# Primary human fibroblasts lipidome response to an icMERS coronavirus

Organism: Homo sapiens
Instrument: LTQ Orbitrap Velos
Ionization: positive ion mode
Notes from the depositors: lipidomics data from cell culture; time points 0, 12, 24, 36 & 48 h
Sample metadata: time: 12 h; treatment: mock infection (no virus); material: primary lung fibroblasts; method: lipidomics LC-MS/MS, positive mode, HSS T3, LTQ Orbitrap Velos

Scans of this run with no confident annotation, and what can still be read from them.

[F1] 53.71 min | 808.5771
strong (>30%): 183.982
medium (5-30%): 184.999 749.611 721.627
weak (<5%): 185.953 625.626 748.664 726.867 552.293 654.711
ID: Best ion formula, uncertain: C46H81NO8P+. What was isolated is the M+2 isotope of that ion.

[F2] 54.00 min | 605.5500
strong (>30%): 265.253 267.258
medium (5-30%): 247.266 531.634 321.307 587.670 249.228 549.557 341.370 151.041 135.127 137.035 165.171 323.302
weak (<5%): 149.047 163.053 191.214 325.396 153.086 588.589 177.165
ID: Best ion formula, uncertain: C39H73O4+.
Fragment ions: 265.253 = C18H33O+

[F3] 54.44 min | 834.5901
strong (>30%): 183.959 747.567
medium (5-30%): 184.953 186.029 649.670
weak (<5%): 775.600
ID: Best ion formula, uncertain: C48H83NO8P+. What was isolated is the M+2 isotope of that ion.
